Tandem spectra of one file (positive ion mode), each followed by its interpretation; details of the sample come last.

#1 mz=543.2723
331.223,1000(C21H31O3+) 271.202,545(C19H27O+) 332.225,278 313.212,235(C21H29O2+) 349.232,171(C21H33O4+) 253.192,157(C19H25+) 272.206,139 161.095,127(C11H13O+) 141.016,114(C6H5O4+) 159.026,91(C6H7O5+) 187.109,89(C13H15O+) 175.109,80(C12H15O+) 159.116,79(C12H15+) 149.130,73 489.243,71(C27H37O8+ (loss of 3 H2O)) 133.100,70(C10H13+) 283.201,70(C20H27O+) 507.251,69(C27H39O9+ (loss of 2 H2O)) 295.200,63 269.189,56(C19H25O+) 314.214,52 177.036,49
ID: C27H43O11+; most likely C27H42O11 as [M+H]+. No structure assigned. Class: Steroids and steroid derivatives. tR 9.0 min. Collision energy 20.
Ranked candidates for C27H42O11 [M+H]+: CC12CCC(OC3OC(C(=O)O)C(O)C(O)C3O)CC1CCC1C2C(=O)CC2(C)C1CCC2(O)C(O)CO, p=0.16 | Cortolone-3-glucuronide, CC12CC(OC3OC(C(=O)O)C(O)C(O)C3O)CCC1CCC1C2C(=O)CC2(C)C1CCC2(O)C(O)CO, p=0.07 | CC12CCC(O)CC1CCC1C2C(O)CC2(C)C1CCC2(O)C(=O)COC1OC(C(=O)O)C(O)C(O)C1O, p=0.04 | something else, p=0.73

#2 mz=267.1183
43.017,1000(C2H3O+) 189.089,890(C12H13O2+ (loss of C2H6O3)) 55.017,773(C3H3O+) 231.100,646(C14H15O3+ (loss of 2 H2O)) 165.053,613(C9H9O3+) 45.033,608(C2H5O+) 73.029,503(C3H5O2+) 57.069,453(C4H9+) 91.052,398(C7H7+) 193.048,398(C10H9O4+ (loss of C4H10O)) 203.103,398(C13H15O2+ (loss of CH2O2 + H2O)) 221.116,392(C13H17O3+ (loss of CH2O2)) 81.069,365(C6H9+) 101.024,354(C4H5O3+) 185.091,354 187.109,332(C13H15O+ (loss of CH4O4)) 132.089,315 147.041,293 115.063,287 105.068,282(C8H9+) 142.076,276 166.130,276
ID: Ion formula probably C14H19O5+. A better scan would help confirm this. tR 9.0 min. Collision energy 20.

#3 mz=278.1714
165.088,1000 55.054,544(C4H7+) 86.094,288 67.053,279(C5H7+) 278.172,270(C16H24NO3+ (precursor)) 161.059,218(C10H9O2+) 149.058,206(C9H9O2+) 173.128,196 119.083,194(C9H11+) 109.099,163(C8H13+) 42.042,147 171.027,142 201.043,140 57.033,135(C3H5O+) 178.085,135(C10H12NO2+) 45.033,128(C2H5O+) 131.084,128(C10H11+) 231.137,128(C15H19O2+ (loss of CH5NO)) 97.102,121(C7H13+) 141.068,118(C11H9+) 55.017,116(C3H3O+) 157.060,116
ID: Composition C16H24NO3+; not identified further. A better scan would help confirm this. tR 8.9 min. Collision energy 20.

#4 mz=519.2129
343.184,1000(C19H28NaO4+) 519.215,950(C25H36NaO10+ (precursor)) 199.019,489 344.187,267 120.087,85 125.092,72(C6H14NaO+) 343.211,72 185.129,65 61.040,62 517.208,62 273.180,60(C16H26NaO2+) 195.150,58 413.196,57 149.059,56(C9H9O2+) 324.124,56 239.177,54 257.185,54(C16H26NaO+) 251.142,52 266.934,52 398.085,50 309.182,49 325.232,49
ID: Ion formula probably C25H36NaO10+. A better scan would help confirm this. tR 8.8 min. Collision energy 20.

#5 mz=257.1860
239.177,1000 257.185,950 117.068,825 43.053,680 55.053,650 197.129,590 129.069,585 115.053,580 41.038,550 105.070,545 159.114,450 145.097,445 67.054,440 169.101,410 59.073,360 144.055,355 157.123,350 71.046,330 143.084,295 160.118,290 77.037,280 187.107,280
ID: Precursor loses H2O to 239.177. Candidate ion formulas, none certain: C18H25O+ (73% of fragment height). Under C18H25O+: main product ions: 239.177 C18H23+, 169.101 C13H13+, 159.114 C12H15+, 143.084 C11H11+, 129.069 C10H9+, 117.068 C9H9+, 115.053 C9H7+, 105.070 C8H9+, 77.037 C6H5+, 67.054 C5H7+, 55.053 C4H7+, 43.053 C3H7+, 41.038 C3H5+. tR 8.8 min. Collision energy 20.

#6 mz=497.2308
303.192,1000(C19H27O3+) 257.186,629(C18H25O+) 321.106,357 285.182,311(C19H25O2+) 239.176,246(C18H23+) 304.195,206 199.146,178(C15H19+) 117.068,119(C9H9+) 227.140,115(C16H19O+) 143.084,110(C11H11+) 321.201,103(C19H29O4+) 159.115,99(C12H15+) 258.190,99 157.100,71(C12H13+) 245.151,69(C16H21O2+) 286.184,59 322.110,56 183.114,51(C14H15+) 144.087,47 322.205,46 161.129,45 67.053,44(C5H7+)
ID: C25H37O10+; most likely C25H36O10 as [M+H]+. No structure assigned. tR 8.8 min. Collision energy 20.

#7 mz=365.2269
347.217,1000(C21H31O4+ (loss of H2O)) 329.207,981(C21H29O3+ (loss of 2 H2O)) 43.017,397(C2H3O+) 299.195,390 330.209,345 311.196,325(C21H27O2+ (loss of 3 H2O)) 269.185,278 121.063,274(C8H9O+) 145.098,218 251.178,201(C19H23+) 105.068,198(C8H9+) 348.221,191 131.083,183(C10H11+) 173.130,181(C13H17+) 225.163,157 143.085,153(C11H11+) 93.070,152(C7H9+) 55.053,146(C4H7+) 149.096,143(C10H13O+) 91.053,138(C7H7+) 223.145,137 169.099,135(C13H13+)
ID: Ion formula probably C21H33O5+. Another ion of the same compound would help confirm this. tR 8.9 min. Collision energy 20.

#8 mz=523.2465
347.215,1000 331.222,427(C21H31O3+) 348.221,392 317.206,324(C20H29O3+) 507.255,311 171.116,187(C13H15+) 346.196,159 329.169,155(C20H25O4+) 225.162,154(C17H21+) 243.172,152(C17H23O+) 271.203,152(C19H27O+) 299.197,149(C20H27O2+) 332.214,139 489.236,139 313.208,137 149.130,126(C11H17+) 275.176,126(C21H23+) 523.246,126(C27H39O10+ (precursor)) 141.016,122(C6H5O4+) 330.200,122 330.215,122 329.210,121(C21H29O3+)
ID: Ion formula probably C27H39O10+. A better scan would help confirm this. tR 8.9 min. Collision energy 20.

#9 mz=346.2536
346.255,1000(C18H36NO5+ (precursor)) 60.080,679(C3H10N+) 43.017,549(C2H3O+) 85.028,502(C4H5O2+) 69.070,326(C5H9+) 273.164,268 329.207,226 126.019,193(C5H4NO3+) 55.055,177(C4H7+) 225.164,155 226.167,147 53.038,143(C4H5+) 149.129,121 163.007,121 107.084,119(C8H11+) 228.079,119 61.084,117 55.017,115(C3H3O+) 209.089,115 64.967,113 217.096,108 269.171,106(C15H25O4+ (loss of C3H11NO))
ID: Ion formula probably C18H36NO5+. A better scan would help confirm this. tR 9.0 min. Collision energy 20.

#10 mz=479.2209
257.187,1000(C18H25O+) 303.190,940 305.208,702(C19H29O3+) 285.180,304 287.198,242(C19H27O2+) 180.099,240 269.186,233(C19H25O+) 105.068,215(C8H9+) 302.135,187 479.219,175 159.115,171(C12H15+) 61.038,157 185.115,153(C10H17O3+) 304.198,151 227.139,148 199.146,134(C15H19+) 141.069,128(C11H9+) 239.175,122 267.171,117(C19H23O+) 306.208,117 255.158,111(C14H23O4+) 81.070,99(C6H9+)
ID: Ion formula probably C25H35O9+. A better scan would help confirm this. tR 8.8 min. Collision energy 20.

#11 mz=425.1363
249.107,1000(C12H18NaO4+) 189.087,388(C10H14NaO2+) 425.136,366(C18H26NaO10+ (precursor)) 181.007,361 365.228,229 365.124,210(C18H21O8+ (loss of H5NaO2)) 199.019,167 57.068,162(C4H9+) 121.064,134 137.090,132 364.220,125 165.084,121 59.060,119 250.109,119 60.082,115 185.089,110 223.107,106(C14H16NaO+) 185.144,104 251.111,99 107.084,97 109.099,97 144.059,93
ID: Ion formula probably C18H26NaO10+. A better scan would help confirm this. tR 8.9 min. Collision energy 20.

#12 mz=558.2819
347.216,1000(C21H31O4+) 303.192,485(C19H27O3+) 329.206,458(C21H29O3+) 365.227,291(C21H33O5+) 161.094,272(C11H13O+) 321.200,236 243.170,180(C17H23O+) 239.175,178 147.078,147(C10H11O+) 199.147,147(C15H19+) 311.196,141 349.230,135 61.039,130 245.150,130(C16H21O2+) 146.103,113 366.229,113 271.202,106(C19H27O+) 367.231,106(C17H35O8+) 115.074,105(C6H11O2+) 121.066,99(C8H9O+) 203.140,99 103.036,97
ID: Ion formula probably C27H44NO11+. A better scan would help confirm this. tR 8.9 min. Collision energy 20.
Ranked candidates for C27H40O11 [M+NH4]+: CC12CCC(OC3OC(C(=O)O)C(O)C(O)C3O)CC1CCC1C2C(=O)CC2(C)C1CCC2(O)C(=O)CO, p=0.14 | something else, p=0.86

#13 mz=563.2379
563.238,1000(C27H40NaO11+ (precursor)) 387.209,748(C21H32NaO5+) 389.225,465(C21H34NaO5+) 199.020,283(C6H8NaO6+) 217.029,161 114.064,140 388.207,138 329.167,132(C18H26NaO4+) 376.196,119 202.143,101 254.197,101 297.215,94(C19H30NaO+) 365.139,94 157.048,92 545.203,86 55.052,84 137.057,84(C6H10NaO2+) 141.015,80(C4H6NaO4+) 149.132,80(C11H17+) 176.113,80 223.141,80 483.224,78(C24H35O10+ (loss of C3H5NaO))
ID: Ion formula probably C27H40NaO11+. A better scan would help confirm this. tR 8.9 min. Collision energy 20.

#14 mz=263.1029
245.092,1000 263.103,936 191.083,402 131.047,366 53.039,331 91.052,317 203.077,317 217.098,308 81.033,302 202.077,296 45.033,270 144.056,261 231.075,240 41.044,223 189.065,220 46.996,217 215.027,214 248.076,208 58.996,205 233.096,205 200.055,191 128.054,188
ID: Ion formula probably C18H15O2+. Another ion of the same compound would help confirm this. tR 8.8 min. Collision energy 20.

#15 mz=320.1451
203.067,1000(C12H11O3+) 115.053,744(C9H7+) 132.056,378 171.041,374(C11H7O2+) 204.072,256 146.036,238 143.048,210(C10H7O+) 131.048,209(C9H7O+) 160.050,201 65.037,145(C5H5+) 147.080,117(C10H11O+) 175.071,107 282.105,107 127.053,101(C10H7+) 46.064,98(C2H8N+) 112.065,98 118.039,98 145.101,98(C11H13+) 136.037,94(C7H6NO2+) 122.034,88 55.064,82 103.053,82(C8H7+)
ID: Ion formula probably C17H22NO5+. A better scan would help confirm this. tR 9.0 min. Collision energy 20.

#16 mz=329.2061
60.080,1000 57.069,727(C4H9+) 329.208,297(C21H29O3+ (precursor)) 85.028,246(C4H5O2+) 67.055,175(C5H7+) 181.099,143(C14H13+) 269.187,138(C19H25O+ (loss of C2H4O2)) 253.192,126(C19H25+ (loss of C2H4O3)) 127.110,118(C8H15O+) 311.195,118 265.191,117(C20H25+ (loss of CH2O2 + H2O)) 43.017,97(C2H3O+) 44.049,94 91.053,92(C7H7+) 129.068,92(C10H9+) 251.056,89 293.187,87(C21H25O+ (loss of 2 H2O)) 159.080,83(C11H11O+) 167.083,80(C13H11+) 272.199,80 271.153,79 145.098,76
ID: Ion formula probably C21H29O3+. Another ion of the same compound would help confirm this. tR 8.9 min. Collision energy 20.

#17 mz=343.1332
149.095,1000(C10H13O+) 43.017,805(C2H3O+) 168.107,720 53.038,661(C4H5+) 147.079,610(C10H11O+) 79.055,593(C6H7+) 151.145,585 111.044,551(C6H7O2+) 273.163,525 80.046,508 191.108,458(C12H15O2+) 58.073,449 148.073,449 151.110,441(C10H15O+) 147.979,424 201.128,424(C14H17O+) 213.990,415 67.053,390(C5H7+) 71.050,381(C4H7O+) 270.177,381 95.082,365 135.020,365
ID: Ion formula probably C16H23O8+. A better scan would help confirm this. tR 8.9 min. Collision energy 20.

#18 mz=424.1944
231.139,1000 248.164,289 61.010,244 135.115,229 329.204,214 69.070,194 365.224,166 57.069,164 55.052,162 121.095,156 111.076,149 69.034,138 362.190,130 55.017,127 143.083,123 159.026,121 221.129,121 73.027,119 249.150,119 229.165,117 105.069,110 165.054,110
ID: Precursor loses C6H8O6 to 248.164. Small ions: 121.095 C4H13N2O2+, 73.027 C3H5O2+, 69.070 C5H9+, 57.069 C4H9+, 55.052 C4H7+, 55.017 C3H3O+. tR 8.8 min. Collision energy 20.

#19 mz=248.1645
61.010,1000(C2H5S+) 55.053,962(C4H7+) 69.069,953(C5H9+) 41.038,912(C3H5+) 57.069,413(C4H9+) 43.017,377(C2H3O+) 153.124,374 135.115,300(C10H15+) 57.033,209(C3H5O+) 81.067,150 83.085,149(C6H11+) 53.038,148(C4H5+) 97.063,143(C6H9O+) 231.136,136 111.115,118(C8H15+) 143.087,117(C8H15S+) 171.136,117(C10H19O2+ (loss of C2H7NS)) 67.055,115(C5H7+) 55.018,113(C3H3O+) 59.049,91(C3H7O+) 44.050,85(C2H6N+) 111.079,84(C7H11O+)
ID: Ion formula probably C12H26NO2S+. tR 8.9 min. Collision energy 20.

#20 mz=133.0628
53.038,1000(C4H5+ (loss of C5H4O)) 45.033,754(C2H5O+ (loss of C7H4)) 51.022,541(C4H3+ (loss of C5H6O)) 60.902,148 103.090,148 108.861,148 112.113,148 118.967,148 130.894,148
ID: Composition C9H9O+; not identified further. A better scan would help confirm this. tR 8.8 min. Collision energy 20.
Ranked candidates for C9H8O [M+H]+: 2-methylbenzofuran, Cc1cc2ccccc2o1, p=0.37 | 3-cyclopenta-2,4-dien-1-ylfuran, C1=CC(c2ccoc2)C=C1, p=0.09 | 4-ethynylcyclohexa-1,5-diene-1-carbaldehyde, C#CC1C=CC(C=O)=CC1, p=0.06 | something else, p=0.48

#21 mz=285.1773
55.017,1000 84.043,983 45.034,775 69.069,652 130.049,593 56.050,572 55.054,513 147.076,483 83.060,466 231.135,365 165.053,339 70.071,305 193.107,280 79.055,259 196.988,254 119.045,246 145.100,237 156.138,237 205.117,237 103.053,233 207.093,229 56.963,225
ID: Small ions: 79.055 C6H7+, 69.069 C5H9+, 56.050 C3H6N+, 55.054 C4H7+, 55.017 C3H3O+, 45.034 C2H5O+. Candidate ion formulas, none certain: C14H25N2O4+ (87% of fragment height). tR 9.0 min. Collision energy 20.

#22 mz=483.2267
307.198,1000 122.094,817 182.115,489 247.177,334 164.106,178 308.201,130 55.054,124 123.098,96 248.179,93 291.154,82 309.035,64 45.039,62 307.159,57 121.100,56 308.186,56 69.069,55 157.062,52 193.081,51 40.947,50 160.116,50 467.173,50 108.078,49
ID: Precursor loses C6H8O6 to 307.198. Small ions: 69.069 C5H9+, 55.054 C4H7+. tR 8.9 min. Collision energy 20.

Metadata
Organism: Homo sapiens
Instrument: Bruker TIMS tof MS
Study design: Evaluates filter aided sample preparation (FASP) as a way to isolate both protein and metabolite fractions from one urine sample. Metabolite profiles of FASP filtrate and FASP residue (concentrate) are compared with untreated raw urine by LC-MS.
Extract: FASP filtrate
Material: urine
Sample metadata: sample source: Urine; chromatography: Reversed phase; Bruker Intensity Solo 1.8 C18-2 (2.1 × 100 mm 1.8 μm 90 Å)
Project: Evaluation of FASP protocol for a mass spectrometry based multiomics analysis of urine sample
